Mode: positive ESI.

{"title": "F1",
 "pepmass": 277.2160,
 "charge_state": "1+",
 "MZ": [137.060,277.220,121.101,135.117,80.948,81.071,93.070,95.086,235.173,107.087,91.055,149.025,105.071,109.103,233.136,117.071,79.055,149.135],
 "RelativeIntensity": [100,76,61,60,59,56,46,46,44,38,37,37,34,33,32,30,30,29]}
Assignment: Candidate ion formulas, none certain: C18H29O2+ (score 0.86, explains 49%). Assuming C18H29O2+: main product ions: 137.060 C8H9O2+, 135.117 C10H15+, 121.101 C9H13+, 95.086 C7H11+, 93.070 C7H9+, 91.055 C7H7+, 81.071 C6H9+, 79.055 C6H7+. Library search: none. RT = 4.4 min

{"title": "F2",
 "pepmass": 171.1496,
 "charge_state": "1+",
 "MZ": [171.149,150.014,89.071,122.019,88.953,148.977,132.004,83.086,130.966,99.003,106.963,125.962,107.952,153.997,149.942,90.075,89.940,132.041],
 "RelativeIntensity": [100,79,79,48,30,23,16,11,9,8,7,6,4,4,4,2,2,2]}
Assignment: Tentative composition C9H19N2O+. This spectrum alone may not be enough to confirm it. Much of the strong signal is not assigned to this ion. RT = 4.4 min

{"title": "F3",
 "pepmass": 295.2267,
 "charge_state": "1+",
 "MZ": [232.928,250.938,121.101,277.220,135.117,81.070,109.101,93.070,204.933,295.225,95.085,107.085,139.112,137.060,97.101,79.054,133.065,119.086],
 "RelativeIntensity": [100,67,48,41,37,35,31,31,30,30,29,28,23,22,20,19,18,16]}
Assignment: Tentative composition C18H31O3+. RT = 4.4 min.
Fragment ions: 295.225 precursor; 139.112 C9H15O+; 137.060 C8H9O2+; 135.117 C10H15+; 133.065 C9H9O+; 121.101 C9H13+; 119.086 C9H11+; 109.101 C8H13+; 107.085 C8H11+; 97.101 C7H13+; 95.085 C7H11+; 93.070 C7H9+; 81.070 C6H9+; 79.054 C6H7+

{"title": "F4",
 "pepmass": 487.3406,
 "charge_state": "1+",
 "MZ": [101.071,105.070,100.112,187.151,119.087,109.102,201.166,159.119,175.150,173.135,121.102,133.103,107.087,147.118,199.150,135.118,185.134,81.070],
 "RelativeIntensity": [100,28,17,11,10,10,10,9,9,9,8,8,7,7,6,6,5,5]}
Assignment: Small ions: 107.087 C8H11+, 105.070 C8H9+, 101.071 C4H9N2O+, 100.112 C6H14N+. No confident formula. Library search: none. RT = 4.4 min

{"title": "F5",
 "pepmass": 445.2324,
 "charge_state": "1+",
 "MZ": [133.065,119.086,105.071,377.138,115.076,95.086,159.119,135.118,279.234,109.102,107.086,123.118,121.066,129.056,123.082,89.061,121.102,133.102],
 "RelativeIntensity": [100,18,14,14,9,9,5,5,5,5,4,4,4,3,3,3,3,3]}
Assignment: Small ions: 135.118 C10H15+, 119.086 C9H11+, 115.076 C6H11O2+, 95.086 C7H11+. No confident formula. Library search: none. RT = 4.4 min

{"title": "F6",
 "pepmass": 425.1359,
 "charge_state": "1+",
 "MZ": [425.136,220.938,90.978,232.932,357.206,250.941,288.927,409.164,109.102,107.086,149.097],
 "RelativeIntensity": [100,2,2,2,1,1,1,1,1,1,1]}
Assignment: Small ions: 109.102 C8H13+, 107.086 C8H11+. No confident formula. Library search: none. RT = 4.4 min

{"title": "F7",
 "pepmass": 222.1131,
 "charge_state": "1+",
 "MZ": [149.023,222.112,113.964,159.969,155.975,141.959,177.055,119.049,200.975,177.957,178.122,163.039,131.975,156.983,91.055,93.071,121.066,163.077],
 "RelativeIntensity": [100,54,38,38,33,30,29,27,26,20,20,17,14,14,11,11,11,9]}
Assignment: The ion is C12H16NO3+. This scan alone may not settle the call. RT = 4.4 min

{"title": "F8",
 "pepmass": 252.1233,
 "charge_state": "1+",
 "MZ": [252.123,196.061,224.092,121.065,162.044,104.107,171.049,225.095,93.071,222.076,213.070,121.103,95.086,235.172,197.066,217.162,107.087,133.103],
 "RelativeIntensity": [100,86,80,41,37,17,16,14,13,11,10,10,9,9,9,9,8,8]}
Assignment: [M+H]+ of C13H17NO4; a weak lead is CCOC(=O)c1cc(C(=O)OCC)c(C)nc1C or something close to it. RT = 4.4 min.
Fragment ions: 252.123 precursor; 224.092 C11H14NO4+ loss of C2H4; 222.076 C11H12NO4+ loss of C2H6; 196.061 C9H10NO4+ loss of C4H8; 121.065 C8H9O+; 104.107 C5H14NO+; 95.086 C7H11+; 93.071 C7H9+
Possible structures for C13H17NO4 [M+H]+ (probability): CCOC(=O)c1cc(C(=O)OCC)c(C)nc1C 0.35; other 0.65

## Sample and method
Source: Zea mays with Bacillus subtilis
MS platform: Q-Exactive
Preparation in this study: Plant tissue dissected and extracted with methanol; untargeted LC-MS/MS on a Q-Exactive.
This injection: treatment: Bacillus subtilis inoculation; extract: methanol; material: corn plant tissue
Data set: Corn-Bacillus Interaction V
Keywords: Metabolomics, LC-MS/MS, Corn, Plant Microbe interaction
